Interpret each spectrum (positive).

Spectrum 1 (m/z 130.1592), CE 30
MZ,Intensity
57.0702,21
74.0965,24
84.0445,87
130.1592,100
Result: The ion is C8H20N+. Retention time: 1.3 min.

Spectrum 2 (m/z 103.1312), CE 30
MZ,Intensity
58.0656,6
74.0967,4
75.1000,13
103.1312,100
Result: The ion is C6H16N+. The selected precursor is its M+1 isotope peak. Retention time: 0.8 min.

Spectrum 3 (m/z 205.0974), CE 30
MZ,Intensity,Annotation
130.0653,63,C9H8N+ loss of C2H5NO2
131.0605,100,C8H7N2+ loss of C3H6O2
145.0525,8,
145.0759,5,C9H9N2+ loss of C2H4O2
146.0602,29,C9H8NO+ loss of C2H5NO
156.0443,3,
160.0758,97,C10H10NO+ loss of CH3NO
173.0712,21,C10H9N2O+ loss of CH4O
174.0790,5,
205.0976,4,precursor
Result: [M+H]+ of C11H12N2O2; best candidate, uncertain: 2-(1-methoxyindol-3-yl)acetamide, COn1cc(CC(N)=O)c2ccccc21. Retention time: 1.1 min.
Possible structures for C11H12N2O2 [M+H]+ (probability): 2-(1-methoxyindol-3-yl)acetamide, COn1cc(CC(N)=O)c2ccccc21: 0.53 | 2-(1H-indol-3-yl)-N-methoxyacetamide, CONC(=O)Cc1c[nH]c2ccccc12: 0.12 | not listed: 0.35

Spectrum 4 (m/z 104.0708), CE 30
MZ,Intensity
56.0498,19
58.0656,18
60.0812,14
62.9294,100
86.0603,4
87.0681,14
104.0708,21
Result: Ion C4H10NO2+, likely [M+H]+ of C4H9NO2; structure open. Retention time: 1.3 min.

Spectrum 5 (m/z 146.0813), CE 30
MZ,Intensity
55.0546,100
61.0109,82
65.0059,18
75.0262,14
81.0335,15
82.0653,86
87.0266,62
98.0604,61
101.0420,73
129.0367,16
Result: Tentatively N-Isobutyrylglycine, CC(C)C(=O)NCC(=O)O or a related isomer (C6H11NO3, [M+H]+). The spectrum may be mixed. Retention time: 0.8 min.

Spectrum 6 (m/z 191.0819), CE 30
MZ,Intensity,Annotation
146.0603,100,C9H8NO+ loss of CH3NO
174.0553,15,C10H8NO2+ loss of NH3
191.0819,12,precursor
Result: Ion C10H11N2O2+, likely [M+H]+ of C10H10N2O2; structure open. Retention time: 1.3 min.

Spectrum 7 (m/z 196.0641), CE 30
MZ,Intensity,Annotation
81.0700,14,C6H9+ loss of H5NO4S
84.0446,16,C4H6NO+ loss of C2H8O3S
95.0858,16,
196.0644,100,precursor
Result: Ion C6H14NO4S+, likely [M+H]+ of C6H13NO4S; structure open. This scan alone may not settle the call. The spectrum may be mixed. Retention time: 0.9 min.
Possible structures for C6H13NO4S [M+H]+ (probability): MES, O=S(=O)(O)CCN1CCOCC1: 0.10 | not listed: 0.90

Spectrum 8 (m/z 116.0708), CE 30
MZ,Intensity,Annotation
70.0653,61,C4H8N+ loss of CH2O2
73.9862,4,
88.0758,100,C4H10NO+ loss of CO
116.0708,39,precursor
Result: Ion C5H10NO2+, likely [M+H]+ of C5H9NO2; structure open. Retention time: 1.2 min.
Possible structures for C5H9NO2 [M+H]+ (probability): N-Formylmorpholine, O=CN1CCOCC1: 0.26 | not listed: 0.74

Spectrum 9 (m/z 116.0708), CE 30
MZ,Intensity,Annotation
70.0654,100,C4H8N+ loss of CH2O2
74.0965,5,
116.0709,28,precursor
Result: Ion C5H10NO2+, likely [M+H]+ of C5H9NO2; structure open. Likely class: Carboxylic acids and derivatives. Retention time: 0.9 min.
Possible structures for C5H9NO2 [M+H]+ (probability): Proline, O=C(O)C1CCCN1: 0.41 | not listed: 0.59

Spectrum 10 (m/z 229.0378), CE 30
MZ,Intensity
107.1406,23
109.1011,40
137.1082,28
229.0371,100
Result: The ion is C10H10KN2O2+. This ion alone may not settle the call. Retention time: 1.5 min.

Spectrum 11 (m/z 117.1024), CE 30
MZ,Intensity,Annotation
59.0495,100,C3H7O+ loss of C2H6N2
61.0110,7,
69.0337,20,
71.0687,5,
72.0446,79,C3H6NO+ loss of C2H7N
75.0264,22,
89.0421,29,
89.0793,4,
117.1026,13,precursor
Result: Ion C5H13N2O+, likely [M+H]+ of C5H12N2O; structure open. The spectrum may be mixed. Retention time: 1.2 min.
Possible structures for C5H12N2O [M+H]+ (probability): Tetramethylurea, CN(C)C(=O)N(C)C: 0.22 | not listed: 0.78

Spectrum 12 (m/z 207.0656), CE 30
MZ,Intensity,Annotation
91.0544,10,C7H7+ benzyl/tropylium
119.0494,43,C8H7O+ loss of C3H4O3
147.0442,49,C9H7O2+ coumaroyl acylium
157.0402,5,
162.0551,54,
175.0392,100,C10H7O3+ loss of CH4O
179.0707,4,C10H11O3+ loss of CO
190.0500,16,
207.0647,41,precursor
Result: [M+H-H2O]+ of C11H12O5, probably Sinapic acid, COc1cc(C=CC(=O)O)cc(OC)c1O. Retention time: 1.5 min.
Possible structures for C11H12O5 [M+H-H2O]+ (probability): Sinapic acid, COc1cc(C=CC(=O)O)cc(OC)c1O: 0.71 | not listed: 0.29

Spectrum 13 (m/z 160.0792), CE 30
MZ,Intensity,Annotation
61.0111,14,C2H5S+ loss of C5H9NO
65.0058,21,CH5OS+ loss of C6H9N
67.0545,29,C5H7+ loss of C2H7NOS
69.0701,34,C5H9+ loss of C2H5NOS
79.0543,12,C6H7+ loss of CH7NOS
95.0493,24,C6H7O+ loss of CH7NS
96.0809,100,C6H10N+ loss of CH4OS
115.0579,20,C6H11S+ loss of CH3NO
142.9963,8,
160.0792,86,precursor
Result: Tentatively 6-methylsulfinylhexanenitrile, C[S+]([O-])CCCCCC#N or a related isomer (C7H13NOS, [M+H]+). Retention time: 1.2 min.
Possible structures for C7H13NOS [M+H]+ (probability): 6-methylsulfinylhexanenitrile, C[S+]([O-])CCCCCC#N: 0.36 | 6-(methylthio)hexanenitrile oxide, CSCCCCCC#[N+][O-]: 0.07 | not listed: 0.57

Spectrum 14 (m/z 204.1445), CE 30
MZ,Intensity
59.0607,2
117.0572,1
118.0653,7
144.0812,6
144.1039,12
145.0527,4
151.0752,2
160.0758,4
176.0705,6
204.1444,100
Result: Fragments with one fitting formula: 59.0607 C2H7N2+. Retention time: 1.2 min.

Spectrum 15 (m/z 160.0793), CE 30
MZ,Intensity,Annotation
53.0390,24,C4H5+ loss of C3H9NOS
65.0059,10,CH5OS+ loss of C6H9N
67.0545,13,C5H7+ loss of C2H7NOS
69.0702,17,C5H9+ loss of C2H5NOS
77.0388,9,C6H5+ loss of CH9NOS
95.0493,100,C6H7O+ loss of CH7NS
96.0809,42,C6H10N+ loss of CH4OS
105.0450,43,
142.9962,72,
160.0790,36,precursor
Result: Tentatively 6-methylsulfinylhexanenitrile, C[S+]([O-])CCCCCC#N or a related isomer (C7H13NOS, [M+H]+). Retention time: 0.8 min.
Possible structures for C7H13NOS [M+H]+ (probability): 6-methylsulfinylhexanenitrile, C[S+]([O-])CCCCCC#N: 0.37 | 6-(methylthio)hexanenitrile oxide, CSCCCCCC#[N+][O-]: 0.07 | not listed: 0.56

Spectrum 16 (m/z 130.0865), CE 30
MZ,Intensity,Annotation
57.0703,25,C4H9+ loss of C2H3NO2
74.0965,26,C4H12N+ loss of C2O2
84.0446,100,C4H6NO+ loss of C2H6O
84.0809,5,C5H10N+ loss of CH2O2
112.0758,15,C6H10NO+ loss of H2O
130.0864,15,precursor
Result: Ion C6H12NO2+, likely [M+H]+ of C6H11NO2; structure open. The spectrum may be mixed. Retention time: 1.5 min.

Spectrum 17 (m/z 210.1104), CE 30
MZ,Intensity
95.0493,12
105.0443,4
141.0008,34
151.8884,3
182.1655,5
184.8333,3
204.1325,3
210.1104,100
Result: The ion is C9H17NNaO3+. This ion alone may not settle the call. Retention time: 0.8 min.

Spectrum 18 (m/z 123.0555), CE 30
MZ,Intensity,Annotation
80.0496,12,C5H6N+ loss of HNCO
96.0445,4,C5H6NO+ loss of HCN
106.0292,1,C6H4NO+ loss of NH3
123.0555,100,precursor
Result: [M+H]+ of C6H6N2O; probably Nicotinamide, NC(=O)c1cccnc1 or a near isomer. Likely class: Pyridines and derivatives. Retention time: 1.5 min.
Possible structures for C6H6N2O [M+H]+ (probability): Nicotinamide, NC(=O)c1cccnc1: 0.44 | not listed: 0.56

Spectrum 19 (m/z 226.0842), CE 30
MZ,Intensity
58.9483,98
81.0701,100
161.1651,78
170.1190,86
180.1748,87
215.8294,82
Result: The ion is C9H17KNO3+. This ion alone may not settle the call. Retention time: 0.8 min.

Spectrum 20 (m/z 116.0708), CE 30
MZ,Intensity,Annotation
70.0653,100,C4H8N+ loss of CH2O2
74.0965,7,
110.0423,3,
116.0706,23,precursor
Result: Ion C5H10NO2+, likely [M+H]+ of C5H9NO2; structure open. Retention time: 0.8 min.
Possible structures for C5H9NO2 [M+H]+ (probability): Proline, O=C(O)C1CCCN1: 0.36 | not listed: 0.64

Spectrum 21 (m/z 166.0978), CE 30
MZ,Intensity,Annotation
120.0809,19,
124.0871,100,C6H10N3+ loss of C2H2O
125.0713,10,C6H9N2O+ loss of C2H3N
166.0981,40,precursor
Result: Ion C8H12N3O+, likely [M+H]+ of C8H11N3O; structure open. Retention time: 0.8 min.

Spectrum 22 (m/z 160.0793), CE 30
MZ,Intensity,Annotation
53.0390,23,C4H5+ loss of C3H9NOS
65.0058,18,CH5OS+ loss of C6H9N
67.0543,22,C5H7+ loss of C2H7NOS
69.0701,25,C5H9+ loss of C2H5NOS
95.0493,100,C6H7O+ loss of CH7NS
96.0809,74,C6H10N+ loss of CH4OS
105.0449,44,
115.0577,11,C6H11S+ loss of CH3NO
142.9962,79,
160.0789,53,precursor
Result: Tentatively 6-methylsulfinylhexanenitrile, C[S+]([O-])CCCCCC#N or a related isomer (C7H13NOS, [M+H]+). Retention time: 0.9 min.
Possible structures for C7H13NOS [M+H]+ (probability): 6-methylsulfinylhexanenitrile, C[S+]([O-])CCCCCC#N: 0.37 | 6-(methylthio)hexanenitrile oxide, CSCCCCCC#[N+][O-]: 0.07 | not listed: 0.56

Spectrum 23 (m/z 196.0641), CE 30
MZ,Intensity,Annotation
81.0700,15,C6H9+ loss of H5NO4S
84.0446,17,C4H6NO+ loss of C2H8O3S
95.0860,15,
196.0645,100,precursor
Result: Ion C6H14NO4S+, likely [M+H]+ of C6H13NO4S; structure open. This scan alone may not settle the call. The spectrum may be mixed. Retention time: 1.4 min.
Possible structures for C6H13NO4S [M+H]+ (probability): MES, O=S(=O)(O)CCN1CCOCC1: 0.10 | not listed: 0.90

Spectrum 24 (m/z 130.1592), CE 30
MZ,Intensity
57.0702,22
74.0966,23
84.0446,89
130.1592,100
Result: The ion is C8H20N+. Retention time: 0.9 min.

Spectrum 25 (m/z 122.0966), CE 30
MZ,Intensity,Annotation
52.0488,1,
79.0544,1,C6H7+ loss of C2H5N
94.0655,1,C6H8N+ loss of C2H4
107.0732,1,C7H9N+•
122.0966,100,precursor
Result: Ion C8H12N+, likely [M+H]+ of C8H11N; structure open. Retention time: 1.4 min.
Possible structures for C8H11N [M+H]+ (probability): 5-Ethyl-2-methylpyridine, CCc1ccc(C)nc1: 0.34 | 2,4,6-Trimethylpyridine, Cc1cc(C)nc(C)c1: 0.04 | not listed: 0.62

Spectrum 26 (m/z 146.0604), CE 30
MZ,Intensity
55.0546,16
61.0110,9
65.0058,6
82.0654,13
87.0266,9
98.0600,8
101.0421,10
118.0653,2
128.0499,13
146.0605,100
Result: Best ion formula, uncertain: C9H8NO+. The spectrum may be mixed. Retention time: 1.5 min.

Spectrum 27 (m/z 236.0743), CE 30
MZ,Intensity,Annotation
141.0000,16,C6H5O2S+ loss of C6H9N
210.0995,7,
219.0479,100,C12H11O2S+ loss of NH3
220.2648,12,
Result: Tentatively Diphenylsulfone, O=S(=O)(c1ccccc1)c1ccccc1 or a related isomer (C12H10O2S, [M+NH4]+). Retention time: 0.8 min.
Possible structures for C12H10O2S [M+NH4]+ (probability): Diphenylsulfone, O=S(=O)(c1ccccc1)c1ccccc1: 0.34 | not listed: 0.66

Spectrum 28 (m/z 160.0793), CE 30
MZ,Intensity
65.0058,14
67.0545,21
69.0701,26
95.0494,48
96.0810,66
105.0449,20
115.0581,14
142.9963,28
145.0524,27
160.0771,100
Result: Precursor loses CH3NO to 115.0581. Fragments with one fitting formula: 96.0810 C6H10N+, 69.0701 C5H9+, 67.0545 C5H7+. Retention time: 1.3 min.

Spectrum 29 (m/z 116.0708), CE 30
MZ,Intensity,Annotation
70.0653,100,C4H8N+ loss of CH2O2
74.0965,11,
116.0706,21,precursor
Result: [M+H]+ of C5H9NO2; probably Proline, O=C(O)C1CCCN1 or a near isomer. Retention time: 0.8 min.
Possible structures for C5H9NO2 [M+H]+ (probability): Proline, O=C(O)C1CCCN1: 0.44 | 2-(prop-1-enylamino)acetic acid, CC=CNCC(=O)O: 0.03 | not listed: 0.53

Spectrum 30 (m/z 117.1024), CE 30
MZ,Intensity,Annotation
59.0495,5,C3H7O+ loss of C2H6N2
71.0687,3,
72.0445,45,C3H6NO+ loss of C2H7N
74.0966,100,C4H12N+ loss of HNCO
90.0466,3,
100.0759,56,C5H10NO+ loss of NH3
117.1021,30,precursor
Result: [M+H]+ of C5H12N2O, probably 1,1-diethylurea, CCN(CC)C(N)=O. Likely class: Organic carbonic acids and derivatives. Retention time: 1.3 min.
Possible structures for C5H12N2O [M+H]+ (probability): 1,1-diethylurea, CCN(CC)C(N)=O: 0.75 | not listed: 0.25

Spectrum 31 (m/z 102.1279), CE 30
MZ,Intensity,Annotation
56.0498,2,
56.0580,2,
58.0655,8,C3H8N+ loss of C3H8
58.9952,1,
60.0333,1,
60.0447,4,
68.0577,1,
72.0809,3,C4H10N+ loss of C2H6
74.0965,18,C4H12N+ loss of C2H4
102.1279,100,precursor
Result: [M+H]+ of C6H15N, probably Triethylamine, CCN(CC)CC. Likely class: Organonitrogen compounds. Retention time: 1.2 min.
Possible structures for C6H15N [M+H]+ (probability): Triethylamine, CCN(CC)CC: 0.75 | hexylamine, CCCCCCN: 0.04 | not listed: 0.21

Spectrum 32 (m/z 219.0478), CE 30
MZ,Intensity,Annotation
53.0391,16,C4H5+ loss of C8H6O2S
77.0391,3,
84.8696,3,
95.0493,67,C6H7O+ loss of C6H4OS
105.0451,32,
141.0006,97,C6H5O2S+ (*S(=O)(=O)c1ccccc1)
219.0477,100,precursor
Result: [M+H]+ of C12H10O2S, probably Diphenylsulfone, O=S(=O)(c1ccccc1)c1ccccc1. Likely class: Benzene and substituted derivatives. Retention time: 0.8 min.
Possible structures for C12H10O2S [M+H]+ (probability): Diphenylsulfone, O=S(=O)(c1ccccc1)c1ccccc1: 0.90 | not listed: 0.10

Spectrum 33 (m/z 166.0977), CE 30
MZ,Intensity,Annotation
120.0812,11,
124.0872,100,C6H10N3+ loss of C2H2O
125.0710,7,C6H9N2O+ loss of C2H3N
166.0981,36,precursor
Result: Ion C8H12N3O+, likely [M+H]+ of C8H11N3O; structure open. Retention time: 0.9 min.

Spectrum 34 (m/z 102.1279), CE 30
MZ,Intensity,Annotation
56.0498,2,
58.0655,8,C3H8N+ loss of C3H8
60.0447,6,
72.0810,3,C4H10N+ loss of C2H6
74.0966,17,C4H12N+ loss of C2H4
84.0446,1,
85.0286,2,
102.1279,100,precursor
Result: Ion C6H16N+, likely [M+H]+ of C6H15N; structure open. Likely class: Organonitrogen compounds. Retention time: 1.3 min.
Possible structures for C6H15N [M+H]+ (probability): Triethylamine, CCN(CC)CC: 0.33 | not listed: 0.67

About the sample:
Sample origin: Arabidopsis thaliana
Mass spectrometer: Thermo Q Exactive HF hybrid Orbitrap
This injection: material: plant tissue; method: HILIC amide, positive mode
Data set: Arabidopsis Nit1 knockout metabolomics
